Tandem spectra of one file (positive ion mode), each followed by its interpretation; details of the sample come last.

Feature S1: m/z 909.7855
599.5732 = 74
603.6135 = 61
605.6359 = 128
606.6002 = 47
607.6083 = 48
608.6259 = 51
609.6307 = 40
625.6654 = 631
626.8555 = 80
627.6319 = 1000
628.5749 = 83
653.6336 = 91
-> Ion formula C57H106NaO6+; adduct and structure open. A better scan would help confirm this. RT = 1712 s

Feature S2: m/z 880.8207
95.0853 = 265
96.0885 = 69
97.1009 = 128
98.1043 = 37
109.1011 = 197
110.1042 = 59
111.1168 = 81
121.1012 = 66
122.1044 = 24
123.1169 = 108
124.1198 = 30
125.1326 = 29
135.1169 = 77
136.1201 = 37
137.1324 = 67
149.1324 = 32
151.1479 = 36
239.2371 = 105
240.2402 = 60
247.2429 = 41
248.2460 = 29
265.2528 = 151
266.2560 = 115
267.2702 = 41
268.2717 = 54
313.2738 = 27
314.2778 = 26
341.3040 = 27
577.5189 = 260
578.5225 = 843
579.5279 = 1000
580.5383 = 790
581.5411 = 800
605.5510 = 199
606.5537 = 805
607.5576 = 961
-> Tentative composition C55H108NO6+. The selected precursor is its M+2 isotope peak. RT = 1713 s

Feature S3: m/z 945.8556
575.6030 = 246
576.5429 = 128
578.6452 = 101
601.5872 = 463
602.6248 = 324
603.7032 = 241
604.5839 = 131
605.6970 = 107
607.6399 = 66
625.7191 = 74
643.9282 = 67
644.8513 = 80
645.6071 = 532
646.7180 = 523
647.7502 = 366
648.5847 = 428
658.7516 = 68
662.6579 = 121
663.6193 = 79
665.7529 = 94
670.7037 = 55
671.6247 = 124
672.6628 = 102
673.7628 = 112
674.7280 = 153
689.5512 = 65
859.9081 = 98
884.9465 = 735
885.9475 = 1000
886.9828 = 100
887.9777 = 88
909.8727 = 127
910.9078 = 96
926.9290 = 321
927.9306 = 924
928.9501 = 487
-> Tentative composition C59H113N2O6+. This ion alone may not settle the call. RT = 1714 s

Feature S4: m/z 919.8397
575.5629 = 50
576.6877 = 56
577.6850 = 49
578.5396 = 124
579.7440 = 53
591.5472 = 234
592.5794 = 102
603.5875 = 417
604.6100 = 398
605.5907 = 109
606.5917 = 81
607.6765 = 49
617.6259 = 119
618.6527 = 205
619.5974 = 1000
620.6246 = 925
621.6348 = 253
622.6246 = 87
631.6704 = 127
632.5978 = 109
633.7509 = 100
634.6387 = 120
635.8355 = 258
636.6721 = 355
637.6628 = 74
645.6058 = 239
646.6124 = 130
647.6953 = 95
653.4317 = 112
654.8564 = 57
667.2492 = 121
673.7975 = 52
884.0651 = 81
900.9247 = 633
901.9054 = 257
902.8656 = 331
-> Tentative composition C57H111N2O6+. A better scan would help confirm this. RT = 1715 s

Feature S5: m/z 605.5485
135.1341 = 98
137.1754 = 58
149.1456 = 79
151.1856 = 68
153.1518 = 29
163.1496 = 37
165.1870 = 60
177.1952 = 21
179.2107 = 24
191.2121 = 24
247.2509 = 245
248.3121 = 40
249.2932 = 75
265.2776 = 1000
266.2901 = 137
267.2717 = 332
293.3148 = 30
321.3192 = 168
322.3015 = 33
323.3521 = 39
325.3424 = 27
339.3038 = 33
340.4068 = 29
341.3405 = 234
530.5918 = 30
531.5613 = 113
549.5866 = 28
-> Ion formula C39H73O4+; adduct and structure open. A better scan would help confirm this. RT = 1716 s

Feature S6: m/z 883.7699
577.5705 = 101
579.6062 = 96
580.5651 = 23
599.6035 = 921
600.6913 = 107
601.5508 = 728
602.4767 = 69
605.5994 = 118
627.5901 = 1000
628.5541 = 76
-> Likely formula C55H104O6 ([M+Na]+, ion C55H104NaO6+). Class: Glycerolipids. A better scan would help confirm this. RT = 1717 s.
Fragment ions: m/z 579.6062 C39H79O2+; m/z 601.5508 C38H74NaO3+; m/z 627.5901 C39H79O5+

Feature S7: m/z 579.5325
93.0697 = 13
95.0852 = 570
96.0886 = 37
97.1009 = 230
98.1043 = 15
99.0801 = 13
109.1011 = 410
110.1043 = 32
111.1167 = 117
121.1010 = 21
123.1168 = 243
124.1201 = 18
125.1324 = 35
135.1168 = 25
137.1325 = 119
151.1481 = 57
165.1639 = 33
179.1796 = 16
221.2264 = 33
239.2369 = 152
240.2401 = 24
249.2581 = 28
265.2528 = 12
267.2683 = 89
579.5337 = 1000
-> Tentative composition C37H71O4+. RT = 1717 s.
Fragment ions: m/z 95.0852 C7H11+; m/z 97.1009 C7H13+; m/z 109.1011 C8H13+; m/z 111.1167 C8H15+; m/z 123.1168 C9H15+; m/z 125.1324 C9H17+; m/z 135.1168 C10H15+; m/z 137.1325 C10H17+; m/z 151.1481 C11H19+; m/z 165.1639 C12H21+; m/z 221.2264 C16H29+; m/z 239.2369 C16H31O+; m/z 249.2581 C18H33+; m/z 267.2683 C18H35O+; m/z 579.5337 precursor

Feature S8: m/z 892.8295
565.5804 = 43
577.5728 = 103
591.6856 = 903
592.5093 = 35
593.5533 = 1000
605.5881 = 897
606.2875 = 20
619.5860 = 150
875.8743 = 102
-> Tentative composition C56H110NO6+. RT = 1724 s

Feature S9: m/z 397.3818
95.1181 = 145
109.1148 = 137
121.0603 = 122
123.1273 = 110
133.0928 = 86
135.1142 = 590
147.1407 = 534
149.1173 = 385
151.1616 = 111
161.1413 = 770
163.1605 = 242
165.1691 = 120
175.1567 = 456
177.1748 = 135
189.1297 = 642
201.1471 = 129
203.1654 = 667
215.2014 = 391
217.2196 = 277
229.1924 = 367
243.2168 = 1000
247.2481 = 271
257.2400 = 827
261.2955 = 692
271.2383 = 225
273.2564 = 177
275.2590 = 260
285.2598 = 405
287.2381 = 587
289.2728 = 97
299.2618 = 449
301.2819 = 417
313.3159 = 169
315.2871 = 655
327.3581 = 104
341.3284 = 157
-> Tentative composition C29H49+. A better scan would help confirm this. Some main peaks are unassigned, so the spectrum may be mixed. RT = 1731 s

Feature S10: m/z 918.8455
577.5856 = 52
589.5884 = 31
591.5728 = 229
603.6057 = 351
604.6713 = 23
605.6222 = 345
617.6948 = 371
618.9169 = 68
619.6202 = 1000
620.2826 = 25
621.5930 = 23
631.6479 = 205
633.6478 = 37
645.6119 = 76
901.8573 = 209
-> Ion formula C58H112NO6+; adduct and structure open. RT = 1732 s

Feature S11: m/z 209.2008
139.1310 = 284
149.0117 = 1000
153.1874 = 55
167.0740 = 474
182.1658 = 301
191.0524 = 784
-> Ion formula C13H25N2+; adduct and structure open. A better scan would help confirm this. Some main peaks are unassigned, so the spectrum may be mixed. RT = 1734 s

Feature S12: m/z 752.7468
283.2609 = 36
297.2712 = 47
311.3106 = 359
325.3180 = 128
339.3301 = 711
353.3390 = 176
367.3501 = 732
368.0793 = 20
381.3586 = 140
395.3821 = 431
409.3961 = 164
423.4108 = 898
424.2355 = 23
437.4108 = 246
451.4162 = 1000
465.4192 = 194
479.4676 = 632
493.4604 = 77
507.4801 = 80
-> Tentative composition C48H98NO4+. A better scan would help confirm this. Some main peaks are unassigned, so the spectrum may be mixed. RT = 1737 s

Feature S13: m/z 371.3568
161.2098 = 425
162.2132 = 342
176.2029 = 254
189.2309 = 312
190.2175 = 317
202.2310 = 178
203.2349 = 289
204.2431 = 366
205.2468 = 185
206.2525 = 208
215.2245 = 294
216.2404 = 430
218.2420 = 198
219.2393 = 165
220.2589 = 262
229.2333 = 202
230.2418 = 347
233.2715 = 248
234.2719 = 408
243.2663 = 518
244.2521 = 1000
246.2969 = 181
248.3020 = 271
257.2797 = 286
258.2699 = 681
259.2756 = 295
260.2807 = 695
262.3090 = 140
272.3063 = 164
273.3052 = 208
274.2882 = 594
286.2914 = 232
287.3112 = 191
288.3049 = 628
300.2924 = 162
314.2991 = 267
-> Tentative composition C27H45+. The selected precursor is its M+2 isotope peak. RT = 1743 s

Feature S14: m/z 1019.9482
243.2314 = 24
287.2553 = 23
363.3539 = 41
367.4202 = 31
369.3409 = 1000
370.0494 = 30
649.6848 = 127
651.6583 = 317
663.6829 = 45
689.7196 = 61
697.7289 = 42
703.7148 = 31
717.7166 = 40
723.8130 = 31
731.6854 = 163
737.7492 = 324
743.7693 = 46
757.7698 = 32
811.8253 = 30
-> Tentative composition C72H123O2+. A better scan would help confirm this. Some main peaks are unassigned, so the spectrum may be mixed. RT = 1744 s

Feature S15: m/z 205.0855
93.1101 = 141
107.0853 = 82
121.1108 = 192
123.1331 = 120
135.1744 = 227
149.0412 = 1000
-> Tentative composition C12H13O3+. A better scan would help confirm this. Some main peaks are unassigned, so the spectrum may be mixed. RT = 1747 s

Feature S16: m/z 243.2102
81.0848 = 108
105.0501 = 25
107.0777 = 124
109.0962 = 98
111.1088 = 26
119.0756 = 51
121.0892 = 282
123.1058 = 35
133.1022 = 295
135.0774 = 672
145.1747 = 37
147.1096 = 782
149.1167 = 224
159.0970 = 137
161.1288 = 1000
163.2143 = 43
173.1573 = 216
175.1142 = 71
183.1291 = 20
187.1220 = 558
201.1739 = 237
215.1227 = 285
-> Ion formula C18H27+; adduct and structure open. A better scan would help confirm this. Some main peaks are unassigned, so the spectrum may be mixed. RT = 1747 s

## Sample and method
Sample origin: Homo sapiens
Preparation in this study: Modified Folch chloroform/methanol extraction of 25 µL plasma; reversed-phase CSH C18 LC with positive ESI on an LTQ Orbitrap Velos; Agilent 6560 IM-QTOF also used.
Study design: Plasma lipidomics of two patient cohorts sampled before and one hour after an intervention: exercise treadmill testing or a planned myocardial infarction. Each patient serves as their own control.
Material: plasma
Method: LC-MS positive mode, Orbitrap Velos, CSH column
Extract: modified Folch chloroform/methanol
Project: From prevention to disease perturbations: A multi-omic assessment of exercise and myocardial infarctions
